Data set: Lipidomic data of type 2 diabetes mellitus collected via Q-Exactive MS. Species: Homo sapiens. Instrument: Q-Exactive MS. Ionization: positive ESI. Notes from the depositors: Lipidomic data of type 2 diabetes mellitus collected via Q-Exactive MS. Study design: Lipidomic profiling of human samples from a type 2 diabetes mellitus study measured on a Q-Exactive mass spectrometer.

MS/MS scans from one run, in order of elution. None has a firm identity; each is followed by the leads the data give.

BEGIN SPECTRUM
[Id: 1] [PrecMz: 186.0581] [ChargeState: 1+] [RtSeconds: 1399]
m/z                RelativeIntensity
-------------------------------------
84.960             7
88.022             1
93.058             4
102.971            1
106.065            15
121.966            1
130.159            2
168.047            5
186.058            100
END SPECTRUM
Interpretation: Best ion formula, uncertain: C8H12NO2S+. Possibly formed in the source.
Peak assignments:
  88.022: C3H6NS+
  93.058: C6H7N+•
  106.065: C7H8N+
  168.047: C8H10NOS+
  186.058: C8H12NO2S+ (precursor)

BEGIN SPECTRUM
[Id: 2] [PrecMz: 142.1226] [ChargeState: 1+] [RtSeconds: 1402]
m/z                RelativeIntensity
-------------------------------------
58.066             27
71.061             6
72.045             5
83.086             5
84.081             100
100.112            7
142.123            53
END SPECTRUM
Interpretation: Likely formula C8H15NO ([M+H]+, ion C8H16NO+).
Peak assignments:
  58.066: C3H8N+
  72.045: C3H6NO+
  83.086: C6H11+
  84.081: C5H10N+
  100.112: C6H14N+
  142.123: C8H16NO+ (precursor)

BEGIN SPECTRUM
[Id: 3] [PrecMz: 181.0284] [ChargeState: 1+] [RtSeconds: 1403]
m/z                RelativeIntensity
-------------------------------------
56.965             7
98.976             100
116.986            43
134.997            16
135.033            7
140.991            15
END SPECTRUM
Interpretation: Reads as inorganic or metal-containing ion.

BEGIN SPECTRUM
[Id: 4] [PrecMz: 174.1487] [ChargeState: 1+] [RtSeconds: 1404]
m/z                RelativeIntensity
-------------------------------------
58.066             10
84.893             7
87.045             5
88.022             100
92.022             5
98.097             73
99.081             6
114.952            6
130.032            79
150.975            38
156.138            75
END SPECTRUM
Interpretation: Composition C9H20NO2+; not identified further. Some main peaks are unassigned, so the spectrum may be mixed.

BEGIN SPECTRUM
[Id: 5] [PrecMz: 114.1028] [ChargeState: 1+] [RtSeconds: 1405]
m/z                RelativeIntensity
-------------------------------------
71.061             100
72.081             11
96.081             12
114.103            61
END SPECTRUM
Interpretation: Likely formula C5H11N3 ([M+H]+, ion C5H12N3+).
Peak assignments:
  71.061: C3H7N2+
  72.081: C4H10N+
  114.103: C5H12N3+ (precursor)

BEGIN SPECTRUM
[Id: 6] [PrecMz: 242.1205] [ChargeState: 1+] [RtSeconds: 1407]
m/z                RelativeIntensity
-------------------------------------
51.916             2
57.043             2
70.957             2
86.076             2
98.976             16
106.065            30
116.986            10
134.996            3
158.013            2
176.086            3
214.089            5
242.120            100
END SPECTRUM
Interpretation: Losses from the precursor: C2H4 to 214.089. By mass alone: 106.065 C7H8N+. No confident formula. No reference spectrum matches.

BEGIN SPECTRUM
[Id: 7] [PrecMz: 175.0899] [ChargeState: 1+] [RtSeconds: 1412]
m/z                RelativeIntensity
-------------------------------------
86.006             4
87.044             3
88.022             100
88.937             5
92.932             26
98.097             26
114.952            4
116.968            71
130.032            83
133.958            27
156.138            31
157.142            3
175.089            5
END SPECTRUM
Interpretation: Likely formula C7H14N2OS ([M+H]+, ion C7H15N2OS+).
Peak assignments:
  86.006: C3H4NS+
  88.022: C3H6NS+
  98.097: C6H12N+
  130.032: C5H8NOS+
  175.089: C7H15N2OS+ (precursor)
Chance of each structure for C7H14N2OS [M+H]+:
  N,N-dimethylmorpholine-4-carbothioamide, CN(C)C(=S)N1CCOCC1, p=0.39
  other, p=0.61

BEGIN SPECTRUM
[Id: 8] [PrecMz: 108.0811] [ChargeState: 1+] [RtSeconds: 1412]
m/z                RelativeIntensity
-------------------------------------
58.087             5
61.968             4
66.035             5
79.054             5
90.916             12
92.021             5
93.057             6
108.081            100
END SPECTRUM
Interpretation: Composition C7H10N+; not identified further. A better scan would help confirm this.

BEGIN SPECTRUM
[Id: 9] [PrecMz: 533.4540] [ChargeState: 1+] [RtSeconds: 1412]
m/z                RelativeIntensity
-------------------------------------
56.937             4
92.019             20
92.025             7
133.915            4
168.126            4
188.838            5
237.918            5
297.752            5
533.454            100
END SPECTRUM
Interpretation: Composition C32H62NaO4+; not identified further. This ion alone may not settle the call.

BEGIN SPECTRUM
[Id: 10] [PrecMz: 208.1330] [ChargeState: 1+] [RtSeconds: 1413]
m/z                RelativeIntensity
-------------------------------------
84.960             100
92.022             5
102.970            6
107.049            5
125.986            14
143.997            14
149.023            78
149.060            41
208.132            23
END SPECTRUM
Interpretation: Best ion formula, uncertain: C12H18NO2+. Some main peaks are unassigned, so the spectrum may be mixed.

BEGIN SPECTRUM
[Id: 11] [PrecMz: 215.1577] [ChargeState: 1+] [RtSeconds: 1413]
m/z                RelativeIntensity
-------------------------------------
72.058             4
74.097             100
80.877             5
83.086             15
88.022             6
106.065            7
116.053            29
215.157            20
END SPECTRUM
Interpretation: Tentatively 3-cyclohexyl-1,1-diethylthiourea, CCN(CC)C(=S)NC1CCCCC1 (C11H22N2S, [M+H]+). Class: Thioureas.
Peak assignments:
  74.097: C4H12N+
  83.086: C6H11+
  88.022: C3H6NS+
  106.065: C7H8N+
  116.053: C5H10NS+
  215.157: C11H23N2S+ (precursor)
Chance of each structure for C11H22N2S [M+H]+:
  3-cyclohexyl-1,1-diethylthiourea, CCN(CC)C(=S)NC1CCCCC1, p=0.58
  other, p=0.42

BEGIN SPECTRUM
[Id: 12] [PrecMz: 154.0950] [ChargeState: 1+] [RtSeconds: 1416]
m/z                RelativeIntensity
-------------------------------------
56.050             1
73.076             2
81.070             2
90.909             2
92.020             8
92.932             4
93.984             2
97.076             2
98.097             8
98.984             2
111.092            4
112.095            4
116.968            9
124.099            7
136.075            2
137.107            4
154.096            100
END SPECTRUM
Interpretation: By mass alone: 73.076 C3H9N2+, 56.050 C3H6N+. No confident formula. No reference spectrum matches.

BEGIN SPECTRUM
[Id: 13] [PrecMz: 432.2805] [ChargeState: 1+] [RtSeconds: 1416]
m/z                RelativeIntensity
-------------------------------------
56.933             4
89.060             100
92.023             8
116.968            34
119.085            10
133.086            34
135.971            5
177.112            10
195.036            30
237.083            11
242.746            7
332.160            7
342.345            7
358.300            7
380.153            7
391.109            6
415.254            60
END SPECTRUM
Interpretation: Tentatively Nonaethylene glycol, OCCOCCOCCOCCOCCOCCOCCOCCOCCO (C18H38O10, [M+NH4]+). A better scan would help confirm this.
Peak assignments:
  89.060: C4H9O2+
  119.085: C9H11+
  133.086: C6H13O3+
  177.112: C8H17O4+
  415.254: C18H39O10+
Chance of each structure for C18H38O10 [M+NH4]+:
  Nonaethylene glycol, OCCOCCOCCOCCOCCOCCOCCOCCOCCO, p=0.63
  other, p=0.37

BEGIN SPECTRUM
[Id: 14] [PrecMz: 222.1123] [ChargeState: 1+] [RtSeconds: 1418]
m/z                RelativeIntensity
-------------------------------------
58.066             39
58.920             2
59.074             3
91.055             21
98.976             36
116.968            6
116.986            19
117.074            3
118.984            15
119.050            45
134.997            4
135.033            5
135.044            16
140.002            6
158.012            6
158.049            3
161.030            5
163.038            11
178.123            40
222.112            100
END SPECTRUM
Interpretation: Best ion formula, uncertain: C12H16NO3+.
Peak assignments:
  58.066: C3H8N+
  91.055: C7H7+
  119.050: C8H7O+
  135.044: C8H7O2+
  163.038: C9H7O3+
  178.123: C11H16NO+
  222.112: C12H16NO3+ (precursor)

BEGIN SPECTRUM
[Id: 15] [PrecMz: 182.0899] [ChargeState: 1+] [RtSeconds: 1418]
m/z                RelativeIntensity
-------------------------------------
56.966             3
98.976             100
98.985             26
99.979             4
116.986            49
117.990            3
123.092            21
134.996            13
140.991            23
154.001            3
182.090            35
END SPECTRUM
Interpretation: Best ion formula, uncertain: C6H13N3NaO2+. This ion alone may not settle the call. Some main peaks are unassigned, so the spectrum may be mixed.
